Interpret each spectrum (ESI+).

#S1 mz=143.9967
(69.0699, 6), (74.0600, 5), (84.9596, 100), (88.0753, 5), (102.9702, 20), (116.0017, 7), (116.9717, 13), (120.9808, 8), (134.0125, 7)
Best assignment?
Likely inorganic or metal-containing ion. Elutes at 6.1 min.

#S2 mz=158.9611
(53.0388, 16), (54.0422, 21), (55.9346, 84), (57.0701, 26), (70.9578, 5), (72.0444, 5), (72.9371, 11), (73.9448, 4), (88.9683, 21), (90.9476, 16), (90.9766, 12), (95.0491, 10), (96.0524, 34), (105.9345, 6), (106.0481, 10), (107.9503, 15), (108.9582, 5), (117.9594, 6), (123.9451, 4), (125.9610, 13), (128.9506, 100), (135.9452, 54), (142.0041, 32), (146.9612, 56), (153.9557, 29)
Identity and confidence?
Likely inorganic or metal-containing ion. Elutes at 6.1 min.

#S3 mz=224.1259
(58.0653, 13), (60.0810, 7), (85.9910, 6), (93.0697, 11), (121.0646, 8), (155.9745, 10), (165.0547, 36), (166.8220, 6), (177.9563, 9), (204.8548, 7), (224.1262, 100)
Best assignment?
Fragments with one fitting formula: 60.0810 C3H10N+, 58.0653 C3H8N+. Elutes at 6.2 min.

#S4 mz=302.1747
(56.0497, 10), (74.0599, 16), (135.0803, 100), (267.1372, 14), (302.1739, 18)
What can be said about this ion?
Tentatively 4-[2-[4-(3-amino-2-hydroxypropoxy)phenyl]propan-2-yl]phenol, CC(C)(c1ccc(O)cc1)c1ccc(OCC(O)CN)cc1 (C18H23NO3, [M+H]+). Class: Benzene and substituted derivatives. Elutes at 6.2 min.
Fragment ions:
- m/z 56.0497 C3H6N+
- m/z 74.0599 C3H8NO+
- m/z 135.0803 C9H11O+
- m/z 267.1372 C18H19O2+
- m/z 302.1739 C18H24NO3+ precursor
Candidates, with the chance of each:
- 4-[2-[4-(3-amino-2-hydroxypropoxy)phenyl]propan-2-yl]phenol, CC(C)(c1ccc(O)cc1)c1ccc(OCC(O)CN)cc1 as [M+H]+, p=0.59
- 4-[2-[4-(oxiran-2-ylmethoxy)phenyl]propan-2-yl]phenol, CC(C)(c1ccc(O)cc1)c1ccc(OCC2CO2)cc1 as [M+NH4]+, p=0.03
- something else, p=0.38

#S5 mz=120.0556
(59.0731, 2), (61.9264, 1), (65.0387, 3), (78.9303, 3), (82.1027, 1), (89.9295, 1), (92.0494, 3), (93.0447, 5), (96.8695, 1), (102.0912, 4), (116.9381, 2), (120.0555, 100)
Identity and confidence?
C6H6N3+; most likely C6H5N3 as [M+H]+. No structure assigned. Elutes at 6.2 min.

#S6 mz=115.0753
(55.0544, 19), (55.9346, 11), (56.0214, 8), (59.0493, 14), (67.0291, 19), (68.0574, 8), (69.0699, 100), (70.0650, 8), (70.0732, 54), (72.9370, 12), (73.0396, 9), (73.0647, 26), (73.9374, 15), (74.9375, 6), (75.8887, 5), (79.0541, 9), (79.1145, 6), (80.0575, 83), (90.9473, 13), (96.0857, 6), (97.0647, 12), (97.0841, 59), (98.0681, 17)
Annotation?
C6H11O2+; most likely C6H10O2 as [M+H]+. No structure assigned. Elutes at 6.2 min.

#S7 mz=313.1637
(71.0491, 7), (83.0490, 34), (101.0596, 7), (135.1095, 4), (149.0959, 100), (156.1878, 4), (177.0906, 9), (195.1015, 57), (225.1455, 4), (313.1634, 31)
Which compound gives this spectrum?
Fragments with one fitting formula: 149.0959 C10H13O+, 101.0596 C5H9O2+, 83.0490 C5H7O+, 71.0491 C4H7O+. Candidate ion formulas, none certain: C16H25O6+ (69% of fragment height). Elutes at 6.2 min.

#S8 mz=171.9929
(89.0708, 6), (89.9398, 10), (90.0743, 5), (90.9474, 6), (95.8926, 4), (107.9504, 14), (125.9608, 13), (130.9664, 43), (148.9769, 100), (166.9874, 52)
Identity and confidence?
Likely inorganic or metal-containing ion. Elutes at 6.2 min.

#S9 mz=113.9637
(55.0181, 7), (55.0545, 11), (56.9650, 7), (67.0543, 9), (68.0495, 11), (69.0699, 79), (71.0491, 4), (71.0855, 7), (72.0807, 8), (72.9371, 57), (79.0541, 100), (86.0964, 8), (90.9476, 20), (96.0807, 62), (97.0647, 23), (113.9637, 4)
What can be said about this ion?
Probably not a sample metabolite as such: iron adduct ion, FeC2H4NO+. Elutes at 6.3 min.

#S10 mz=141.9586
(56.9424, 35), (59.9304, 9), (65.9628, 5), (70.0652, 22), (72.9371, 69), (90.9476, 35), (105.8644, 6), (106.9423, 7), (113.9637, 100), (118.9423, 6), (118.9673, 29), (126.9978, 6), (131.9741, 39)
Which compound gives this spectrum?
Likely inorganic or metal-containing ion. Elutes at 6.3 min.

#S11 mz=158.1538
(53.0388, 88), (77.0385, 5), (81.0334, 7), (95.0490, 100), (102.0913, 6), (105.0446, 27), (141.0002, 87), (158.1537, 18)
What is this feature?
Ion formula probably C9H20NO+. Much of the strong signal is not assigned to this ion. Elutes at 6.4 min.

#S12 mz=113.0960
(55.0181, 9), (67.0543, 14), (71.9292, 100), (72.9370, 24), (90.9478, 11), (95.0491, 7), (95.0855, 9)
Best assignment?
C7H13O+; most likely C7H12O as [M+H]+. No structure assigned. Much of the strong signal is not assigned to this ion. Elutes at 6.4 min.

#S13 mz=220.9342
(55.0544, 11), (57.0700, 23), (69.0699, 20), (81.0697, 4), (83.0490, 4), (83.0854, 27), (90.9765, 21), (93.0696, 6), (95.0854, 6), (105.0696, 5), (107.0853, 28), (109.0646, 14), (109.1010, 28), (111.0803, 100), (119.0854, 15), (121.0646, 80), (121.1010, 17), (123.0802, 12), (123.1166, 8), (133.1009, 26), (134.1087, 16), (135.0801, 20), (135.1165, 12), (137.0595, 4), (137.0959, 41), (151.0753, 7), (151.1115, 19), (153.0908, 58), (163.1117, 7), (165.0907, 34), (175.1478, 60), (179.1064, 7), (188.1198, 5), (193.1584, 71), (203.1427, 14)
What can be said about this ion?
Not annotated. Elutes at 6.4 min.

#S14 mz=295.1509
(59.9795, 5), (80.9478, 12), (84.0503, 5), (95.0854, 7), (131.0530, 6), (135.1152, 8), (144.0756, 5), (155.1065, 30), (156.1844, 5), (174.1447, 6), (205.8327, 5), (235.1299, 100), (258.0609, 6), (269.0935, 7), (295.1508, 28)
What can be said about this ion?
Ion formula probably C14H24NaO5+. The call may need more than this one scan. Elutes at 6.4 min.
Fragment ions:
- m/z 95.0854 C7H11+
- m/z 155.1065 C9H15O2+
- m/z 235.1299 C12H20NaO3+
- m/z 295.1508 C14H24NaO5+ precursor
Candidates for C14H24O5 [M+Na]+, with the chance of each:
- CC(=O)OC1CC(C(C)(C)O)C(OC(C)=O)CC1C, p=0.17
- CC(=O)OCC(C)C1OCC(OC(C)=O)C(C)C1C, p=0.03
- CCC1(C(C)C)OC(OC(C)=O)C(OC(C)=O)C1C, p=0.03
- something else, p=0.77

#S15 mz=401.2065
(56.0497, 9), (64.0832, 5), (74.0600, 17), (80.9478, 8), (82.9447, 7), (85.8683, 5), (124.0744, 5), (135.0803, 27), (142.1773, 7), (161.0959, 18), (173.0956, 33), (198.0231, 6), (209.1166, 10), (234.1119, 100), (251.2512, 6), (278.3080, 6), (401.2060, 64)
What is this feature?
C22H29N2O5+; most likely C22H28N2O5 as [M+H]+. No structure assigned. Elutes at 6.5 min.
Fragment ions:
- m/z 56.0497 C3H6N+
- m/z 74.0600 C3H8NO+
- m/z 135.0803 C9H11O+
- m/z 161.0959 C11H13O+
- m/z 173.0956 C12H13O+
- m/z 209.1166 C12H17O3+
- m/z 234.1119 C13H16NO3+
- m/z 401.2060 C22H29N2O5+ precursor
Candidates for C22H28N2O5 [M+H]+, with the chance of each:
- CC(Cc1ccc(OCC2CNC(=O)O2)cc1)NCC(O)COc1ccccc1 (in silico), p=0.20
- something else, p=0.80

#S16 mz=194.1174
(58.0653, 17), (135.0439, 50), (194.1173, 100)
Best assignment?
Tentatively (4-carboxyphenyl)methyl-trimethylazanium, C[N+](C)(C)Cc1ccc(C(=O)O)cc1 or a related isomer (C11H16NO2, [M]+). Elutes at 6.6 min.
Fragment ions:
- m/z 58.0653 C3H8N+
- m/z 135.0439 C8H7O2+
- m/z 194.1173 C11H16NO2+ precursor
Candidates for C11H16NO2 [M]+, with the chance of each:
- (4-carboxyphenyl)methyl-trimethylazanium, C[N+](C)(C)Cc1ccc(C(=O)O)cc1, p=0.35
- (3-carboxyphenyl)methyl-trimethylazanium, C[N+](C)(C)Cc1cccc(C(=O)O)c1, p=0.06
- something else, p=0.59

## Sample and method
Species: Bacteroides thetaiotaomicron
Method: positive mode, data-dependent MS2
Genotype: wild type
Treatment: alkyne palmitic acid
Strain: VPI-5482
Data set: Labeled B. thetaiotaomicron sphingolipids and host systems
Accession: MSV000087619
